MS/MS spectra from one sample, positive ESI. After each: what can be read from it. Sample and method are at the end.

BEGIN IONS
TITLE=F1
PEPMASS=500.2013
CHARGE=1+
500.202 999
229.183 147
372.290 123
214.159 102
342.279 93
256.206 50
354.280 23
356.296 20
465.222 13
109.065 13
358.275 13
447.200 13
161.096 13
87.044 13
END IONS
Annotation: Small ions: 109.065 C7H9O+, 87.044 C4H7O2+. Elutes at 7.1 min.

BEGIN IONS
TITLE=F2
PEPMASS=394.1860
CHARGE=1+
361.164 999
379.175 859
333.170 550 C19H25O5+ (CH3NO2 lost)
315.159 517 C19H23O4+ (CH5NO3 lost)
301.144 374 C18H21O4+ (C2H7NO3 lost)
343.154 372
361.202 370
319.154 359 C18H23O5+ (C2H5NO2 lost)
347.149 326 C19H23O6+ (CH5NO lost)
343.191 277
315.196 247
329.138 245 C19H21O5+ (CH7NO2 lost)
255.139 241 C17H19O2+ (C3H9NO5 lost)
283.133 223 C18H19O3+ (C2H9NO4 lost)
END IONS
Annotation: Ion formula probably C20H28NO7+. Elutes at 7.2 min.

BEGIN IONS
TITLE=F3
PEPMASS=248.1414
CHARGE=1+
105.010 999 C4H6ClO+ (C8H17NO lost)
185.109 337 C11H18Cl+ (CH5NO2 lost)
216.102 179
195.094 175 C12H16Cl+ (2 H2O + NH3 lost)
231.115 134 C12H20ClO2+ (NH3 lost)
248.144 125 C12H23ClNO2+ precursor
81.070 110 C6H9+ (C6H14ClNO2 lost)
149.133 102 C11H17+ (CH6ClNO2 lost)
93.070 94 C7H9+ (C5H14ClNO2 lost)
77.016 90 C3H6Cl+ (C9H17NO2 lost)
213.104 84 C12H18ClO+ (H2O + NH3 lost)
203.120 71 C11H20ClO+ (CH3NO lost)
95.086 67 C7H11+ (C5H12ClNO2 lost)
109.101 67 C8H13+ (C4H10ClNO2 lost)
END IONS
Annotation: Ion formula probably C12H23ClNO2+. Elutes at 7.2 min.

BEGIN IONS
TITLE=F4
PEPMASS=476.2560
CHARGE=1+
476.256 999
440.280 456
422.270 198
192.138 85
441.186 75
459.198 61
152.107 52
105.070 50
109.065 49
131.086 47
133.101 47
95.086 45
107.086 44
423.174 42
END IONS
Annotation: Neutral losses: HCl to 440.280. Small ions: 152.107 C9H14NO+, 133.101 C10H13+, 131.086 C10H11+, 109.065 C7H9O+, 107.086 C8H11+, 105.070 C8H9+, 95.086 C7H11+. Elutes at 7.2 min.

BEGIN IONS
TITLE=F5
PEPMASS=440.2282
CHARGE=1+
115.075 999 C6H11O2+
405.191 373 C22H29O7+ (H2O + NH3 lost)
144.988 372
185.041 291
146.985 267
97.065 264 C6H9O+
387.179 226 C22H27O6+ (2 H2O + NH3 lost)
145.991 225
423.208 219
359.186 204 C21H27O5+ (CH7NO3 lost)
117.091 199 C6H13O2+
391.179 168
373.165 164 C21H25O6+ (CH9NO2 lost)
345.170 158 C20H25O5+ (C2H9NO3 lost)
END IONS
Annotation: C22H34NO8+; most likely C22H30O8 as [M+NH4]+. No structure assigned. Elutes at 7.2 min.

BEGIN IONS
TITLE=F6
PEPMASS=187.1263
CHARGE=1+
88.022 999 C3H6NS+ (C6H13N lost)
187.126 533 C9H19N2S+ precursor
83.086 194 C6H11+ (*C1CCCCC1)
142.069 49 C7H12NS+ (C2H7N lost)
105.048 38
109.101 20
END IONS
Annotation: [M+H]+ of C9H18N2S, probably 3-cyclohexyl-1,1-dimethylthiourea, CN(C)C(=S)NC1CCCCC1. Elutes at 7.2 min.
Chance of each structure for C9H18N2S [M+H]+: 3-cyclohexyl-1,1-dimethylthiourea, CN(C)C(=S)NC1CCCCC1 (0.76); something else (0.24)

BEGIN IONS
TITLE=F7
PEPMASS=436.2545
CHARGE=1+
201.112 999 C10H17O4+
129.055 562 C6H9O3+
111.044 425 C6H7O2+
147.065 420 C6H11O4+ (*OC(=O)CCCCC(=O)O)
101.060 219 C5H9O2+ (*CCCCC(=O)O)
183.102 154 C10H15O3+
329.160 128
401.215 60
83.049 41 C5H7O+
311.149 35
347.170 21
END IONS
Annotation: [M+NH4]+ of C20H34O9, probably (AA-BD)2 linear, O=C(O)CCCCC(=O)OCCCCOC(=O)CCCCC(=O)OCCCCO. Class: Hydroxy acids and derivatives. Elutes at 7.3 min.
Chance of each structure for C20H34O9 [M+NH4]+: (AA-BD)2 linear, O=C(O)CCCCC(=O)OCCCCOC(=O)CCCCC(=O)OCCCCO (0.82); something else (0.18)

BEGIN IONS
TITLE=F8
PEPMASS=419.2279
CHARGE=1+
173.133 999 C13H17+
201.112 832 C10H17O4+
129.055 599 C6H9O3+
111.044 480 C6H7O2+
131.086 475 C10H11+
147.065 461 C6H11O4+
131.118 408
109.065 327 C7H9O+
114.092 312
401.197 309
119.085 282 C9H11+
93.070 274 C7H9+
101.060 270 C5H9O2+
135.081 270 C9H11O+
END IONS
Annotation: [M+H]+ of C20H34O9; a weak lead is (AA-BD)2 linear, O=C(O)CCCCC(=O)OCCCCOC(=O)CCCCC(=O)OCCCCO or something close to it. Another ion of the same compound would help confirm this. Elutes at 7.3 min.

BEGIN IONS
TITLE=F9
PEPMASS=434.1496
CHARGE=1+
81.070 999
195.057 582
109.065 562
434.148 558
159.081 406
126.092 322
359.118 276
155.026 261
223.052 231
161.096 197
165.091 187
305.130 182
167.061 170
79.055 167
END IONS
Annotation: Neutral losses: C2H5NO2 to 359.118. Small ions: 165.091 C10H13O2+, 126.092 C7H12NO+, 109.065 C7H9O+, 81.070 C6H9+, 79.055 C6H7+. Elutes at 7.3 min.

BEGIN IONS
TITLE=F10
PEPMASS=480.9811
127.039 999 C6H7O3+
145.050 531 C6H9O4+
111.044 297 C6H7O2+
245.139 250
187.097 236 C9H15O4+
246.142 225
259.154 171
260.158 159
374.190 125
129.055 123 C6H9O3+
188.100 120
101.060 117 C5H9O2+
446.245 108
87.008 82 C3H3O3+
END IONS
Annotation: Ion formula probably C10H16N2O14P3+. Elutes at 7.3 min.

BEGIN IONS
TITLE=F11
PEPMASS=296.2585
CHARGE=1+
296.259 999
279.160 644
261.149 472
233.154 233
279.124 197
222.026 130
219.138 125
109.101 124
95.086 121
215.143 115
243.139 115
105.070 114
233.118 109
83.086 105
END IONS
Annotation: Ion formula probably C18H34NO2+. The call may need more than this one scan. Much of the strong signal is not assigned to this ion. Elutes at 7.4 min.

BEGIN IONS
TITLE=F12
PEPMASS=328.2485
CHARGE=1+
328.249 999 C18H34NO4+ precursor
158.118 894 C8H16NO2+ (C10H18O2 lost)
176.128 412 C8H18NO3+ (C10H16O lost)
140.107 392 C8H14NO+ (C10H20O3 lost)
141.091 275 C8H13O2+ (C10H21NO2 lost)
95.086 238 C7H11+
123.080 235 C8H11O+
311.149 215
293.138 199
265.144 143
139.075 134 C8H11O2+ (C10H23NO2 lost)
98.096 133 C6H12N+
279.123 129
81.070 122 C6H9+
END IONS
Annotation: [M+H]+ of C18H33NO4; a weak lead is CC(C)CC1NC(=O)CCCCCCCC(C)OC(=O)CC1O or something close to it. Elutes at 7.4 min.

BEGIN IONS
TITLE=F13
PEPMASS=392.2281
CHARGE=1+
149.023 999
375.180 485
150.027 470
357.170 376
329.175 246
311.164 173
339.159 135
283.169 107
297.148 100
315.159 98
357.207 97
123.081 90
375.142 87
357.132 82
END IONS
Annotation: Small ions: 123.081 C8H11O+. Elutes at 7.4 min.

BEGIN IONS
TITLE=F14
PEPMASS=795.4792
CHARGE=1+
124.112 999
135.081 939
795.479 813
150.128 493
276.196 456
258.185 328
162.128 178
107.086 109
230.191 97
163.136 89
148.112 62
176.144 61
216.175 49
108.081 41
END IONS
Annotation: Small ions: 162.128 C11H16N+, 150.128 C10H16N+, 148.112 C10H14N+, 135.081 C9H11O+, 124.112 C8H14N+, 107.086 C8H11+. Elutes at 7.4 min.

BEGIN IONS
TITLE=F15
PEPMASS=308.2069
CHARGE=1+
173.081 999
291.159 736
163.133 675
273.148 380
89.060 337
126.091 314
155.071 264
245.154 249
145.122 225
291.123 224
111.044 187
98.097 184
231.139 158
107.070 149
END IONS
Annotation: Composition C14H30NO6+; not identified further. This scan alone may not settle the call. Elutes at 7.5 min.

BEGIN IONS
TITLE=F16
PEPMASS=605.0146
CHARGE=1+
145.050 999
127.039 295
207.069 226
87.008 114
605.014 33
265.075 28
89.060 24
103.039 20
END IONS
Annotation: Small ions: 145.050 C6H9O4+, 127.039 C6H7O3+, 87.008 C3H3O3+. Elutes at 7.5 min.

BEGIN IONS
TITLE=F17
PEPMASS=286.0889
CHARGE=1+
250.112 999 C11H16N5S+ (HCl lost)
194.050 569 C7H8N5S+ (C4H9Cl lost)
182.050 176 C6H8N5S+ (C5H9Cl lost)
286.091 78 C11H17ClN5S+ precursor
125.096 74
248.097 70
269.175 60
231.070 42
251.164 37
237.112 28
269.139 27
END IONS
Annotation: C11H17ClN5S+; most likely C11H16ClN5S as [M+H]+. No structure assigned. Elutes at 7.5 min.

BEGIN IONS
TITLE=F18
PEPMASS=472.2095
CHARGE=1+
247.089 999 C15H16ClO+
171.081 968 C12H11O+
197.096 944 C14H13O+
211.112 703 C15H15O+
107.049 636 C7H7O+
221.096 321 C16H13O+
173.096 257 C12H13O+
419.161 207 C23H28ClO5+ (2 H2O + NH3 lost)
155.070 204 C8H11O3+
241.063 194 C12H14ClO3+
265.099 187 C15H18ClO2+
95.049 179 C6H7O+
347.164 177 C20H26ClNO2+•
365.174 162
END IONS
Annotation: Ion formula probably C23H35ClNO7+. Elutes at 7.5 min.

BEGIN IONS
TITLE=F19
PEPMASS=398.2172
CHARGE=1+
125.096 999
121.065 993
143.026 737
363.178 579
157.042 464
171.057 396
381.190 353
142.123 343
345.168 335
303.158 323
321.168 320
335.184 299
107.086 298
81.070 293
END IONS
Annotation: Composition C20H32NO7+; not identified further. This scan alone may not settle the call. Elutes at 7.6 min.

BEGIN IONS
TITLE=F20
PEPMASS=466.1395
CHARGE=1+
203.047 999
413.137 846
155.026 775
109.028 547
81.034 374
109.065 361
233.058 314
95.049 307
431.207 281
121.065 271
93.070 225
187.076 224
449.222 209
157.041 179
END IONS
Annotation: Small ions: 121.065 C8H9O+, 109.065 C7H9O+, 109.028 C6H5O2+, 95.049 C6H7O+, 93.070 C7H9+, 81.034 C5H5O+. Elutes at 7.6 min.

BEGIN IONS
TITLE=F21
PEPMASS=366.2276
349.164 999
331.154 824
331.191 770 C20H27O4+ (H2O + NH3 lost)
303.159 734 C18H23O4+ (C2H9NO lost)
349.202 539 C20H29O5+ (NH3 lost)
313.180 357 C20H25O3+ (2 H2O + NH3 lost)
285.149 350 C18H21O3+ (C2H11NO2 lost)
285.185 294 C19H25O2+ (CH7NO3 lost)
243.138 285
317.138 277
257.154 274 C17H21O2+ (C3H11NO3 lost)
289.144 260 C17H21O4+ (C3H11NO lost)
271.133 233 C17H19O3+ (C3H13NO2 lost)
313.143 232
END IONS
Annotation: C20H32NO5+; most likely C20H28O5 as [M+NH4]+. No structure assigned. Elutes at 7.7 min.

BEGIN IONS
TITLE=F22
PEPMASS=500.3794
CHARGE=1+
117.091 999 C6H13O2+
175.133 443 C9H19O3+
115.075 209 C6H11O2+
233.175 196 C12H25O4+
483.353 79 C24H51O9+ (NH3 lost)
101.096 57 C6H13O+
97.065 54 C6H9O+
99.080 52 C6H11O+
291.216 50
109.065 44 C7H9O+
107.086 42 C8H11+
123.081 42 C8H11O+
135.081 38
81.070 38
END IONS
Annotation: [M+NH4]+ of C24H50O9, probably PPG (8), CC(O)COC(C)COC(C)COC(C)COC(C)COC(C)COC(C)COC(C)CO. Elutes at 7.7 min.
Chance of each structure for C24H50O9 [M+NH4]+: PPG (8), CC(O)COC(C)COC(C)COC(C)COC(C)COC(C)COC(C)COC(C)CO (0.74); OCCCOCCCOCCCOCCCOCCCOCCCOCCCOCCCO (0.05); CC(O)COC(C)COC(C)COC(C)COCC(C)OCC(C)OCC(C)OCC(C)O (0.04); something else (0.17)

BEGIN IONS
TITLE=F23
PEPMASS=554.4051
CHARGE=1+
554.406 999 C31H56NO7+ precursor
127.039 197 C6H7O3+
536.395 144 C31H54NO6+ (H2O lost)
145.050 138 C6H9O4+
518.384 132 C31H52NO5+ (2 H2O lost)
156.102 127 C8H14NO2+
312.217 118 C17H30NO4+
95.086 85 C7H11+
238.180 83 C14H24NO2+
444.348 69 C28H46NO3+ (C3H10O4 lost)
462.358 55 C28H48NO4+ (C3H8O3 lost)
500.374 49 C31H50NO4+ (3 H2O lost)
284.222 44 C16H30NO3+
480.368 40 C28H50NO5+ (C3H6O2 lost)
END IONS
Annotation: Ion formula probably C31H56NO7+. Elutes at 7.7 min.

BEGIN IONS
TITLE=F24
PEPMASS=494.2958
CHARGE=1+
387.202 999
111.044 792 C6H7O2+
201.112 693 C10H17O4+
129.055 675 C6H9O3+
101.060 330 C5H9O2+
459.260 323 C23H39O9+ (H2O + NH3 lost)
187.097 319 C9H15O4+
147.065 311 C6H11O4+
183.102 203 C10H15O3+
259.154 169 C13H23O5+
169.086 158 C9H13O3+
83.049 127 C5H7O+
401.217 56 C20H33O8+ (C3H11NO2 lost)
241.143 53 C13H21O4+
END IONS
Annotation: C23H44NO10+; most likely C23H40O10 as [M+NH4]+. No structure assigned. Elutes at 7.7 min.

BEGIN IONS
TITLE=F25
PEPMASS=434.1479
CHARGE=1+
155.070 999 C8H11O3+
137.060 483 C8H9O2+ (*C(=O)Cc1ccc(O)cc1)
111.044 234 C6H7O2+
417.132 212
81.070 177 C6H9+
195.066 144 C11H10NNaO+•
109.065 140 C7H9O+ (*Cc1ccc(O)cc1)
385.106 110
417.190 103
127.075 90 C7H11O2+
263.067 84 C15H12NaO3+ (C10H9N3 lost)
399.123 72
399.180 70
381.158 69
END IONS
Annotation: [M+Na]+ of C25H21N3O3, probably Coelenteramide, O=C(Cc1ccc(O)cc1)Nc1ncc(-c2ccc(O)cc2)nc1Cc1ccccc1. Another ion of the same compound would help confirm this. Elutes at 7.7 min.

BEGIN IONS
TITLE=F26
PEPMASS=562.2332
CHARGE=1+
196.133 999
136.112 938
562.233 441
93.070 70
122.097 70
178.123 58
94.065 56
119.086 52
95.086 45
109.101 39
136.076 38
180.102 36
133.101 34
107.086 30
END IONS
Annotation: Small ions: 136.112 C9H14N+, 122.097 C8H12N+, 119.086 C9H11+, 94.065 C6H8N+, 93.070 C7H9+. Tentative formulas, best first: C21H40NO16+ (score 0.36, explains 96%). Elutes at 7.8 min.

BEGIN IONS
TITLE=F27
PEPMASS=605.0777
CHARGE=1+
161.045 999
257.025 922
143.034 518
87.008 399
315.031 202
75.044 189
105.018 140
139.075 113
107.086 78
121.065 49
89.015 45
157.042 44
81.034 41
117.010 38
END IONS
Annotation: Tentative formulas, best first: C18H27N2O17P2+ (score 0.76, explains 98%). The first would be C18H26N2O17P2 as [M+H]+. Assuming C18H27N2O17P2+: fragment formulas: 161.045 C6H9O5+, 143.034 C6H7O4+, 139.075 C8H11O2+, 121.065 C8H9O+, 107.086 C8H11+, 105.018 C3H5O4+, 87.008 C3H3O3+, 81.034 C5H5O+, 75.044 C3H7O2+. Elutes at 7.9 min.

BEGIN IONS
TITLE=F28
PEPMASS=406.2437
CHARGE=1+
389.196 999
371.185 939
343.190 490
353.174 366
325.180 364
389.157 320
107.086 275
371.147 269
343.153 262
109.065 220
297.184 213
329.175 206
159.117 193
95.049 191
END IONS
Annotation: Small ions: 159.117 C12H15+, 109.065 C7H9O+, 107.086 C8H11+, 95.049 C6H7O+. Elutes at 7.9 min.

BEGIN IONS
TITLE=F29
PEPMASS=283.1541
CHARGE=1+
125.096 999 C8H13O+ (C7H10O4 lost)
223.133 809 C13H19O3+ (C2H4O2 lost)
107.086 508 C8H11+ (C7H12O5 lost)
181.122 426 C11H17O2+ (C4H6O3 lost)
149.060 284 C9H9O2+ (C6H14O3 lost)
205.122 280 C13H17O2+ (C2H6O3 lost)
141.055 252 C7H9O3+ (C8H14O2 lost)
85.029 205 C4H5O2+ (C11H18O3 lost)
83.086 172 C6H11+
139.075 148 C8H11O2+ (C7H12O3 lost)
145.101 142 C11H13+ (C4H10O5 lost)
187.112 100 C13H15O+ (C2H8O4 lost)
139.112 91 C9H15O+ (C6H8O4 lost)
165.091 68 C10H13O2+ (C5H10O3 lost)
END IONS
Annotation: C15H23O5+; most likely C15H22O5 as [M+H]+. No structure assigned. Elutes at 7.9 min.

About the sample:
Source given for the study: Ocean Environmental Samples
Acquired on: Q Exactive
Sample metadata: method: Q Exactive LC-MS
Dataset: 220420 PlumesBlooms EnvMetabOrbi
MassIVE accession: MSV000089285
